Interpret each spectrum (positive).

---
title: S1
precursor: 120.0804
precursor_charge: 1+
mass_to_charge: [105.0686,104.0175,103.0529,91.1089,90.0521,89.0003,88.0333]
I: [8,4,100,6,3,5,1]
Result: Tentative composition C8H10N+. A better scan would help confirm this. Confidence 0.61. Retention time: 8.2 min.
Assigned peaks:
- 103.0529 C8H7+ loss of NH3

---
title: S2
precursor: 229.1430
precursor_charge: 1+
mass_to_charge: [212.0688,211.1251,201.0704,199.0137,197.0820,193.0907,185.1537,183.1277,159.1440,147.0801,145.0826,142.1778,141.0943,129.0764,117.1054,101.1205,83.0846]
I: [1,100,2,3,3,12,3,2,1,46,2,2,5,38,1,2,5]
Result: Tentative composition C12H21O4+. A better scan would help confirm this. Much of the strong signal is not assigned to this ion. Retention time: 8.2 min.

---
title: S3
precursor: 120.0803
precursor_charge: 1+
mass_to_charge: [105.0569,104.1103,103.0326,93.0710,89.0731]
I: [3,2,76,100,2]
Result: The ion is C8H10N+. A better scan would help confirm this. Confidence 0.92. Retention time: 8.0 min.
Assigned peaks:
- 93.0710 C7H9+ loss of HCN

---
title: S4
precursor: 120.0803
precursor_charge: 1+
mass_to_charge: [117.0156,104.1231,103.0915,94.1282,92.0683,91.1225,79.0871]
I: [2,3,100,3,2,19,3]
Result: Tentative composition C8H10N+. A better scan would help confirm this. Much of the strong signal is not assigned to this ion. Retention time: 7.9 min.

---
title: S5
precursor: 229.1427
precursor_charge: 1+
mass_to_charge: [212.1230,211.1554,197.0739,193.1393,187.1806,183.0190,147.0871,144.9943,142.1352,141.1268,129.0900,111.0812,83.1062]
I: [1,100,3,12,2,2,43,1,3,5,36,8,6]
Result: Tentative composition C12H21O4+. A better scan would help confirm this. Much of the strong signal is not assigned to this ion. Retention time: 7.9 min.

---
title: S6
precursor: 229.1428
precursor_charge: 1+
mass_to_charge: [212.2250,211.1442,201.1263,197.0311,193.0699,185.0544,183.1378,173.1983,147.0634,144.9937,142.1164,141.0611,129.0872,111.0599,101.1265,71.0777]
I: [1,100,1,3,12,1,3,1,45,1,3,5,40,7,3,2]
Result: Tentative composition C12H21O4+. A better scan would help confirm this. Much of the strong signal is not assigned to this ion. Retention time: 7.9 min.

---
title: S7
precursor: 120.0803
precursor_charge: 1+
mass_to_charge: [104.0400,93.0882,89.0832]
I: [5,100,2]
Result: Tentative composition C8H10N+. A better scan would help confirm this. Much of the strong signal is not assigned to this ion. Retention time: 8.1 min.

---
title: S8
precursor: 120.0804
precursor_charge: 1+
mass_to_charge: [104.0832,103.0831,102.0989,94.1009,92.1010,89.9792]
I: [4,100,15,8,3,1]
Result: Tentative composition C8H10N+. A better scan would help confirm this. Much of the strong signal is not assigned to this ion. Retention time: 8.2 min.

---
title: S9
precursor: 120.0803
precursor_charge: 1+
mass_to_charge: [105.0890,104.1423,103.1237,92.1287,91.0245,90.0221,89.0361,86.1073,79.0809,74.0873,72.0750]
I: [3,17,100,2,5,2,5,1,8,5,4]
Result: Tentative composition C8H10N+. A better scan would help confirm this. Much of the strong signal is not assigned to this ion. Retention time: 8.1 min.

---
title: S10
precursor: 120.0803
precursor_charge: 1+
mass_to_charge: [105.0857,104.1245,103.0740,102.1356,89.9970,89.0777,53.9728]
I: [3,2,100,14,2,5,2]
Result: Tentative composition C8H10N+. A better scan would help confirm this. Much of the strong signal is not assigned to this ion. Retention time: 7.9 min.

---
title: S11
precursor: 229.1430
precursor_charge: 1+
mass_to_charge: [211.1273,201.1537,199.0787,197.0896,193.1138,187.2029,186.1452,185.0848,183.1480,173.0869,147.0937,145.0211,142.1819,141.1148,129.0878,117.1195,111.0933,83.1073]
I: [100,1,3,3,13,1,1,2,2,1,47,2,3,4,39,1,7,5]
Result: Tentative composition C12H21O4+. A better scan would help confirm this. Much of the strong signal is not assigned to this ion. Retention time: 8.2 min.

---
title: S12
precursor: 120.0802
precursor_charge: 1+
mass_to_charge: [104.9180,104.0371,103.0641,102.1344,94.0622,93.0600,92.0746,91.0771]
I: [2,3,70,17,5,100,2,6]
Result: Tentative composition C8H10N+. A better scan would help confirm this. Much of the strong signal is not assigned to this ion. Retention time: 8.2 min.

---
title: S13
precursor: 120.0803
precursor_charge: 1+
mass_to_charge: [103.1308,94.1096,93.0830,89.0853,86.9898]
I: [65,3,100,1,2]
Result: The ion is C8H10N+. A better scan would help confirm this. Much of the strong signal is not assigned to this ion. Retention time: 8.1 min.

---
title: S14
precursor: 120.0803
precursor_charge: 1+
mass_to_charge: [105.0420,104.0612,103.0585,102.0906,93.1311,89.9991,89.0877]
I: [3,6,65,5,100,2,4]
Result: Tentative composition C8H10N+. A better scan would help confirm this. Much of the strong signal is not assigned to this ion. Retention time: 8.2 min.

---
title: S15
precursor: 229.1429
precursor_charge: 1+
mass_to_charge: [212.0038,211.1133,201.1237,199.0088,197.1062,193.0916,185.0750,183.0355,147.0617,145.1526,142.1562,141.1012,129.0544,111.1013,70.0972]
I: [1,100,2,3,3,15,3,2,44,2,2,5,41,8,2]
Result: The ion is C12H21O4+. A better scan would help confirm this. Much of the strong signal is not assigned to this ion. Retention time: 8.2 min.

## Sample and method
Sample origin: Homo sapiens
MS platform: LTQ Orbitrap Velos (Thermo Scientific)
Material: maternal plasma
Project: MetaboLights MTBLS146 - GNPS Pregnancy-Induced Metabolic Phenotype Variations in Maternal Plasma
Repository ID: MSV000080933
